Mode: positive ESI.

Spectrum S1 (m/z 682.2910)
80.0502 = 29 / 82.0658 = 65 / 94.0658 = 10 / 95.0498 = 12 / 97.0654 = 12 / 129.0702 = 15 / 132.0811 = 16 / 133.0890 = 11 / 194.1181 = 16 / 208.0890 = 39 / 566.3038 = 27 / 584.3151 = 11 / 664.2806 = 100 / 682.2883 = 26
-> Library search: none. Formula: undetermined. Precursor loses H3PO4 to 584.3151. Low-mass fragments fit 132.0811 C9H10N+, 129.0702 C10H9+, 97.0654 C6H9O+, 95.0498 C6H7O+, 94.0658 C6H8N+, 82.0658 C5H8N+, 80.0502 C5H6N+. It comes off at 9.6 min.

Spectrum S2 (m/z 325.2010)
85.0290 = 36 C4H5O2+ / 95.0861 = 40 C7H11+ / 107.0859 = 40 C8H11+ / 145.1012 = 57 / 173.0962 = 97 C12H13O+ (loss of C6H16O4) / 187.1482 = 58 C14H19+ (loss of C4H10O5) / 189.1274 = 48 C13H17O+ (loss of C5H12O4) / 191.1068 = 41 C12H15O2+ (loss of C6H14O3) / 209.1173 = 41 C12H17O3+ (loss of C6H12O2) / 225.1042 = 39 / 237.1104 = 59 / 267.1149 = 54 / 275.1642 = 100 C17H23O3+ (loss of CH6O2) / 293.1784 = 35
-> Likely formula C18H28O5 ([M+H]+, ion C18H29O5+). It comes off at 9.9 min.

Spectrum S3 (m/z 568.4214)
93.0706 = 5 C7H9+ / 95.0498 = 4 C6H7O+ / 95.0863 = 9 C7H11+ / 107.0862 = 6 C8H11+ / 119.0861 = 6 C9H11+ / 121.1015 = 5 C9H13+ / 135.0807 = 4 C9H11O+ / 161.0965 = 4 C11H13O+ / 170.1178 = 10 C9H16NO2+ / 246.2221 = 6 C17H28N+ / 247.2262 = 4 / 532.4034 = 9 / 550.4103 = 38 / 568.4216 = 100 precursor
-> The ion is C32H58NO7+. It comes off at 8.9 min.

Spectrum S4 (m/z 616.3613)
80.0502 = 55 C5H6N+ / 81.0705 = 27 C6H9+ / 82.0658 = 70 C5H8N+ / 93.0705 = 37 C7H9+ / 97.0652 = 97 C6H9O+ / 105.0705 = 30 C8H9+ / 107.0860 = 32 C8H11+ / 119.0860 = 30 C9H11+ / 133.1011 = 30 / 147.1172 = 26 C11H15+ / 208.0889 = 66 / 500.3744 = 32 / 518.3830 = 70 / 598.2917 = 100
-> Tentative composition C31H55NO9P+. Another ion of the same compound would help confirm this. It comes off at 9.8 min.

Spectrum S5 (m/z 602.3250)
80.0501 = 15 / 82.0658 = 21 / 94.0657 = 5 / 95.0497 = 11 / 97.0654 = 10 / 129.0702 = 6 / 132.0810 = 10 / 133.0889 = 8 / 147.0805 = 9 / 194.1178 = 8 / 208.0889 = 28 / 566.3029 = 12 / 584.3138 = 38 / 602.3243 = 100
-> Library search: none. Formula: undetermined. Low-mass fragments fit 147.0805 C10H11O+, 132.0810 C9H10N+, 129.0702 C10H9+, 97.0654 C6H9O+, 95.0497 C6H7O+, 94.0657 C6H8N+, 82.0658 C5H8N+, 80.0501 C5H6N+. It comes off at 10.1 min.

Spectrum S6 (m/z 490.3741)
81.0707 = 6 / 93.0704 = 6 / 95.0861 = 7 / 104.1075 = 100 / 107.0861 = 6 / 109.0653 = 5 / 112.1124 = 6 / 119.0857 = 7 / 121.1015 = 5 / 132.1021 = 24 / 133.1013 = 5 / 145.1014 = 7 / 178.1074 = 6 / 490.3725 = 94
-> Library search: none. Candidate ion formulas, none certain: C26H52NO7+ (score 0.78, explains 84%). Assuming C26H52NO7+: assigned ions: 178.1074 C7H16NO4+, 121.1015 C9H13+, 119.0857 C9H11+, 109.0653 C7H9O+, 107.0861 C8H11+, 95.0861 C7H11+, 93.0704 C7H9+, 81.0707 C6H9+. It comes off at 10.2 min.

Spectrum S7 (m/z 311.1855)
109.0653 = 35 C7H9O+ / 135.0808 = 17 C9H11O+ (loss of C8H16O4) / 145.1014 = 17 / 149.0964 = 16 C10H13O+ (loss of C7H14O4) / 151.0755 = 16 C9H11O2+ (loss of C8H16O3) / 181.0864 = 19 C10H13O3+ (loss of C7H14O2) / 191.1068 = 16 C12H15O2+ (loss of C5H12O3) / 193.1224 = 57 C12H17O2+ (loss of C5H10O3) / 209.1171 = 100 C12H17O3+ (loss of C5H10O2) / 219.1379 = 37 C14H19O2+ (loss of C3H8O3) / 233.1532 = 18 / 237.1098 = 55 / 261.1494 = 30 C16H21O3+ (loss of CH6O2) / 279.1597 = 36 C16H23O4+ (loss of CH4O)
-> Likely formula C17H26O5 ([M+H]+, ion C17H27O5+). It comes off at 9.5 min.

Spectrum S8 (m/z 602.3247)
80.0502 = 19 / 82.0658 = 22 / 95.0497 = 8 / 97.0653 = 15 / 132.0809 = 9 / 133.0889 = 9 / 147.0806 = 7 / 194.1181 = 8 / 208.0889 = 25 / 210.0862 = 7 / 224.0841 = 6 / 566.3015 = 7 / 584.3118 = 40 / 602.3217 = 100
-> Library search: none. Formula: undetermined. Low-mass fragments fit 147.0806 C10H11O+, 132.0809 C9H10N+, 97.0653 C6H9O+, 95.0497 C6H7O+, 82.0658 C5H8N+, 80.0502 C5H6N+. It comes off at 10.1 min.

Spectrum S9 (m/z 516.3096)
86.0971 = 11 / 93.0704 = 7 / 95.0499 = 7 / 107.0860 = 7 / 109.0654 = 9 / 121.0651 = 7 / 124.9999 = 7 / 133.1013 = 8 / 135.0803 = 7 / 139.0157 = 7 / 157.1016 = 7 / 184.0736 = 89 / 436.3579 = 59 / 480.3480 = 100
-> The ion is C26H47NO7P+. Some main peaks are unassigned, so the spectrum may be mixed. It comes off at 9.4 min.

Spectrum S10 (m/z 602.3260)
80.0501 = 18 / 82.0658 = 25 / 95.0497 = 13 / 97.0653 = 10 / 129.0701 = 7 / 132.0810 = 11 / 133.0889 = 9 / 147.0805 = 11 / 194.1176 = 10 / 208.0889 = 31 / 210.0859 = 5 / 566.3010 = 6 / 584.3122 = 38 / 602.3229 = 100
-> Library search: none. Formula: undetermined. Low-mass fragments fit 147.0805 C10H11O+, 132.0810 C9H10N+, 129.0701 C10H9+, 97.0653 C6H9O+, 95.0497 C6H7O+, 82.0658 C5H8N+, 80.0501 C5H6N+. It comes off at 10.1 min.

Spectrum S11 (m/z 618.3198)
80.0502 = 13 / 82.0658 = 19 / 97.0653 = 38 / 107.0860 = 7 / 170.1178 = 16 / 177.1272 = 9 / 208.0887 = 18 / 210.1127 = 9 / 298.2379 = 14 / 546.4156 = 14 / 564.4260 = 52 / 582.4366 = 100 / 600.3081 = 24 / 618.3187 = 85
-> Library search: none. Formula: undetermined. Low-mass fragments fit 170.1178 C9H16NO2+, 107.0860 C8H11+, 97.0653 C6H9O+, 82.0658 C5H8N+, 80.0502 C5H6N+. It comes off at 9.6 min.

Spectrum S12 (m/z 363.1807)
105.0704 = 84 C8H9+ / 133.1012 = 95 / 155.1067 = 82 C9H15O2+ / 187.1118 = 83 C13H15O+ (loss of C7H12O5) / 211.1139 = 80 / 215.1065 = 87 C14H15O2+ (loss of C6H12O4) / 225.1275 = 80 C16H17O+ (loss of C4H10O5) / 229.1224 = 88 C15H17O2+ (loss of C5H10O4) / 243.1380 = 95 C16H19O2+ (loss of C4H8O4) / 285.1490 = 98 C18H21O3+ (loss of C2H6O3) / 303.1599 = 92 C18H23O4+ (loss of C2H4O2) / 304.2039 = 92 / 331.1540 = 91 / 363.1788 = 100 precursor
-> Likely formula C20H26O6 ([M+H]+, ion C20H27O6+). It comes off at 9.1 min.

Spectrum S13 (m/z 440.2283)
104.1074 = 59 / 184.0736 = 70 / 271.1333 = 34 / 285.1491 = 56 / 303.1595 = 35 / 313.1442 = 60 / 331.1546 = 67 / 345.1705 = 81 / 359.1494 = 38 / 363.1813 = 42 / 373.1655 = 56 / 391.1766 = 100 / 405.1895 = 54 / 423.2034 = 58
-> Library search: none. Candidate ion formulas, none certain: C22H34NO8+ (score 0.82, explains 73%). Assuming C22H34NO8+: main product ions: 423.2034 C22H31O8+, 391.1766 C21H27O7+, 373.1655 C21H25O6+, 363.1813 C20H27O6+, 359.1494 C20H23O6+, 345.1705 C20H25O5+, 331.1546 C19H23O5+, 313.1442 C19H21O4+, 303.1595 C18H23O4+. Precursor loses NH3 to 423.2034. It comes off at 8.8 min.

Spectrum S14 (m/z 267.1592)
81.0705 = 3 / 95.0497 = 3 / 95.0860 = 3 / 105.0340 = 33 C7H5O+ (loss of C8H18O3) / 133.1013 = 3 / 147.1170 = 2 / 149.0599 = 100 C9H9O2+ (loss of C6H14O2) / 175.1120 = 2 / 179.1432 = 18 C12H19O+ (loss of C3H4O3) / 193.0862 = 5 C11H13O3+ (loss of C4H10O) / 235.0971 = 4 / 235.1329 = 7 C14H19O3+ (loss of CH4O) / 239.1642 = 2 / 267.1592 = 6 precursor
-> Tentatively 2-(2-butoxyethoxy)ethyl benzoate, CCCCOCCOCCOC(=O)c1ccccc1 or a related isomer (C15H22O4, [M+H]+). Class: Benzene and substituted derivatives. It comes off at 10.0 min.
Structure candidates for C15H22O4 [M+H]+, most likely first: 2-(2-butoxyethoxy)ethyl benzoate, CCCCOCCOCCOC(=O)c1ccccc1 (0.26); none of these (0.74)

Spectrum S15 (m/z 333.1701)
95.0861 = 34 C7H11+ / 135.0806 = 35 C9H11O+ (loss of C10H14O4) / 157.1013 = 38 C12H13+ (loss of C7H12O5) / 171.1169 = 46 C13H15+ (loss of C6H10O5) / 199.1120 = 36 C14H15O+ (loss of C5H10O4) / 213.1280 = 46 C15H17O+ (loss of C4H8O4) / 217.0864 = 43 C13H13O3+ (loss of C6H12O2) / 241.1227 = 36 C16H17O2+ (loss of C3H8O3) / 255.1384 = 48 C17H19O2+ (loss of C2H6O3) / 273.1489 = 53 C17H21O3+ (loss of C2H4O2) / 301.1472 = 87 / 315.1590 = 34 / 315.1959 = 38 / 333.1696 = 100 precursor
-> The ion is C19H25O5+. It comes off at 9.0 min.

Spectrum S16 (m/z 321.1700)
119.0858 = 41 C9H11+ / 159.1171 = 44 C12H15+ (loss of C6H10O5) / 173.0963 = 43 C12H13O+ (loss of C6H12O4) / 173.1328 = 45 C13H17+ (loss of C5H8O5) / 187.1121 = 48 C13H15O+ (loss of C5H10O4) / 201.0911 = 42 C13H13O2+ (loss of C5H12O3) / 201.1277 = 49 C14H17O+ (loss of C4H8O4) / 215.1074 = 43 C14H15O2+ (loss of C4H10O3) / 229.1221 = 52 / 243.1379 = 48 C16H19O2+ (loss of C2H6O3) / 261.1480 = 58 / 289.1442 = 63 C17H21O4+ (loss of CH4O) / 303.1597 = 48 C18H23O4+ (loss of H2O) / 321.1704 = 100 precursor
-> Likely formula C18H24O5 ([M+H]+, ion C18H25O5+). It comes off at 8.6 min.

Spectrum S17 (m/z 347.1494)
115.0393 = 19 C5H7O3+ / 185.0963 = 15 C13H13O+ (loss of C6H10O5) / 209.0969 = 10 C15H13O+ (loss of C4H10O5) / 213.0912 = 30 C14H13O2+ (loss of C5H10O4) / 227.1068 = 22 C15H15O2+ (loss of C4H8O4) / 241.0859 = 17 C15H13O3+ (loss of C4H10O3) / 245.1170 = 10 / 255.1016 = 18 C16H15O3+ (loss of C3H8O3) / 273.1123 = 34 C16H17O4+ (loss of C3H6O2) / 287.1280 = 100 C17H19O4+ (loss of C2H4O2) / 315.1229 = 18 C18H19O5+ (loss of CH4O) / 329.1748 = 11 / 329.2363 = 25 / 347.1486 = 21 precursor
-> Tentative composition C19H23O6+. It comes off at 8.7 min.

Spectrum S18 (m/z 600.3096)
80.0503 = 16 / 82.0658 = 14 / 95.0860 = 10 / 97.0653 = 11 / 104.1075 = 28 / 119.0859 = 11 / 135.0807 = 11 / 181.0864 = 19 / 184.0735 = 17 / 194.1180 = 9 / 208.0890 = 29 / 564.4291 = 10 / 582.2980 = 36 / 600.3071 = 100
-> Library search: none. Formula: undetermined. Low-mass fragments fit 135.0807 C9H11O+, 119.0859 C9H11+, 104.1075 C5H14NO+, 97.0653 C6H9O+, 95.0860 C7H11+, 82.0658 C5H8N+. Commonly read as 104.1075 (choline), though other structures fit. It comes off at 10.1 min.

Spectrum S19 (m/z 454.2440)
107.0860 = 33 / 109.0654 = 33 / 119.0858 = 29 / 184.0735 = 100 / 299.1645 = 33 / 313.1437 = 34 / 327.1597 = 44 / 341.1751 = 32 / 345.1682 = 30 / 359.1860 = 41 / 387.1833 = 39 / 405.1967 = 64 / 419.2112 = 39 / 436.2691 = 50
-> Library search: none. Formula: undetermined. Low-mass fragments fit 119.0858 C9H11+, 109.0654 C7H9O+, 107.0860 C8H11+. It comes off at 9.1 min.

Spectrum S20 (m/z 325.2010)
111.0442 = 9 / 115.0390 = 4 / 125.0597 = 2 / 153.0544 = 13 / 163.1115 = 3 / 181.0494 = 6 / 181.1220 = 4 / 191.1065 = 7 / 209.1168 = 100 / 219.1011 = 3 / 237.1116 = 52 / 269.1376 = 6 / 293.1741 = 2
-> The ion is C18H29O5+. A better scan would help confirm this. It comes off at 10.1 min.

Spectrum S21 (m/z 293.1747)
111.0444 = 7 C6H7O2+ (loss of C11H18O2) / 125.0600 = 4 / 153.0547 = 14 C8H9O3+ (loss of C9H16O) / 163.0390 = 4 C9H7O3+ (loss of C8H18O) / 163.1117 = 4 / 181.0496 = 26 C9H9O4+ (loss of C8H16) / 181.1223 = 5 C11H17O2+ (loss of C6H8O2) / 191.1068 = 21 C12H15O2+ (loss of C5H10O2) / 195.1017 = 5 C11H15O3+ (loss of C6H10O) / 209.1173 = 71 C12H17O3+ (loss of C5H8O) / 219.1017 = 12 C13H15O3+ (loss of C4H10O) / 237.1122 = 100 C13H17O4+ (loss of C4H8) / 265.1800 = 5 C16H25O3+ (loss of CO) / 293.1752 = 3 precursor
-> Likely formula C17H24O4 ([M+H]+, ion C17H25O4+). It comes off at 10.2 min.

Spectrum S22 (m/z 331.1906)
105.0703 = 23 C8H9+ / 157.1014 = 30 C12H13+ (loss of C8H14O4) / 161.0960 = 23 C11H13O+ (loss of C9H14O3) / 177.0341 = 38 / 189.0913 = 46 C12H13O2+ (loss of C8H14O2) / 211.1126 = 27 C15H15O+ (loss of C5H12O3) / 225.1285 = 23 C16H17O+ (loss of C4H10O3) / 257.9502 = 100 / 271.1336 = 28 C17H19O3+ (loss of C3H8O) / 271.1688 = 25 / 285.1851 = 26 C19H25O2+ (loss of CH2O2) / 299.1647 = 51 C19H23O3+ (loss of CH4O) / 313.1803 = 33 C20H25O3+ (loss of H2O) / 331.1906 = 84 precursor
-> The ion is C20H27O4+. It comes off at 8.7 min.

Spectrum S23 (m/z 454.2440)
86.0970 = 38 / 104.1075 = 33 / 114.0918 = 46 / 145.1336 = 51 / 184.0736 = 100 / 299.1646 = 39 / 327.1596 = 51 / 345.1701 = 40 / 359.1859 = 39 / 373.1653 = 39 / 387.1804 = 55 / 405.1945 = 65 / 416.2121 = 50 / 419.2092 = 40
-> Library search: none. Formula: undetermined. Precursor loses H2O + NH3 to 419.2092. Low-mass fragments fit 145.1336 C7H17N2O+, 114.0918 C6H12NO+, 104.1075 C5H14NO+, 86.0970 C5H12N+. Commonly read as 104.1075 (choline), though other structures fit. It comes off at 9.2 min.

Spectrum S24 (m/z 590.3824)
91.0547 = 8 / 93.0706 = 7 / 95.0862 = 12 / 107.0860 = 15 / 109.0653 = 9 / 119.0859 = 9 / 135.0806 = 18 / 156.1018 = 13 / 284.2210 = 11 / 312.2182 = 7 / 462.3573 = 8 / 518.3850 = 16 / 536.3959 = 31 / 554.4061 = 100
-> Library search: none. Formula: undetermined. Precursor loses HCl to 554.4061. Low-mass fragments fit 135.0806 C9H11O+, 119.0859 C9H11+, 109.0653 C7H9O+, 107.0860 C8H11+, 95.0862 C7H11+, 93.0706 C7H9+, 91.0547 C7H7+. It comes off at 8.8 min.

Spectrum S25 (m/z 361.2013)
81.0706 = 21 C6H9+ / 84.0451 = 20 / 93.0704 = 20 C7H9+ / 107.0859 = 21 C8H11+ / 119.0858 = 21 C9H11+ / 121.1014 = 23 C9H13+ / 144.0657 = 100 / 145.0694 = 47 / 241.1226 = 21 C16H17O2+ (loss of C5H12O3) / 283.1696 = 26 C19H23O2+ (loss of C2H6O3) / 301.1799 = 20 C19H25O3+ (loss of C2H4O2) / 311.1645 = 21 C20H23O3+ (loss of CH6O2) / 329.1753 = 29 C20H25O4+ (loss of CH4O) / 361.1991 = 50 precursor
-> Tentative composition C21H29O5+. It comes off at 9.5 min.

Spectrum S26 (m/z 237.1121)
81.0706 = 34 C6H9+ (loss of C7H8O4) / 93.0705 = 42 C7H9+ (loss of C6H8O4) / 95.0861 = 42 C7H11+ (loss of C6H6O4) / 107.0861 = 37 C8H11+ (loss of C5H6O4) / 121.1014 = 43 C9H13+ (loss of C4H4O4) / 145.1008 = 37 / 153.0546 = 39 C8H9O3+ (loss of C5H8O) / 159.1169 = 52 C12H15+ (loss of CH2O4) / 163.1121 = 53 C11H15O+ (loss of C2H2O3) / 177.1277 = 58 / 181.0494 = 47 C9H9O4+ (loss of C4H8) / 191.1071 = 71 C12H15O2+ (loss of CH2O2) / 209.1168 = 100 / 219.1746 = 35
-> The ion is C13H17O4+. A better scan would help confirm this. It comes off at 10.2 min.

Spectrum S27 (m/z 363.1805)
81.0707 = 54 C6H9+ / 107.0861 = 49 C8H11+ / 133.1014 = 54 / 171.1172 = 49 C13H15+ (loss of C7H12O6) / 183.1171 = 50 C14H15+ (loss of C6H12O6) / 225.1281 = 49 C16H17O+ (loss of C4H10O5) / 243.1379 = 48 C16H19O2+ (loss of C4H8O4) / 257.1541 = 49 C17H21O2+ (loss of C3H6O4) / 271.1336 = 61 C17H19O3+ (loss of C3H8O3) / 285.1490 = 75 C18H21O3+ (loss of C2H6O3) / 303.1595 = 54 C18H23O4+ (loss of C2H4O2) / 331.1548 = 49 C19H23O5+ (loss of CH4O) / 345.1700 = 51 C20H25O5+ (loss of H2O) / 363.1804 = 100 precursor
-> Likely formula C20H26O6 ([M+H]+, ion C20H27O6+). It comes off at 9.0 min.

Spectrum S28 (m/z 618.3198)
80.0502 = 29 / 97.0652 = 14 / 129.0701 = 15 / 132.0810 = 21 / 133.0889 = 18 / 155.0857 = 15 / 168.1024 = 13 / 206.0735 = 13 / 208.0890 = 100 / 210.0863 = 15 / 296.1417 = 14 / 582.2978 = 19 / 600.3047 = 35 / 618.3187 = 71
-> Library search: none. Formula: undetermined. Low-mass fragments fit 168.1024 C9H14NO2+, 155.0857 C12H11+, 132.0810 C9H10N+, 129.0701 C10H9+, 97.0652 C6H9O+, 80.0502 C5H6N+. It comes off at 9.3 min.

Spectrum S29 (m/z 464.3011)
106.0502 = 57 C3H8NO3+ / 107.0859 = 64 C8H11+ / 109.1015 = 100 C8H13+ / 121.1014 = 78 C9H13+ / 133.1013 = 46 / 135.1169 = 96 C10H15+ / 147.1168 = 46 C11H15+ / 151.1118 = 76 C10H15O+ / 159.1169 = 60 C12H15+ / 171.1168 = 56 C13H15+ / 173.1325 = 44 C13H17+ / 185.1326 = 56 C14H17+ / 428.2796 = 73 / 446.2902 = 52
-> Likely formula C26H41NO6 ([M+H]+, ion C26H42NO6+). It comes off at 9.5 min.

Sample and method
Source given for the study: environmental samples
Mass spectrometer: Q Exactive
Preparation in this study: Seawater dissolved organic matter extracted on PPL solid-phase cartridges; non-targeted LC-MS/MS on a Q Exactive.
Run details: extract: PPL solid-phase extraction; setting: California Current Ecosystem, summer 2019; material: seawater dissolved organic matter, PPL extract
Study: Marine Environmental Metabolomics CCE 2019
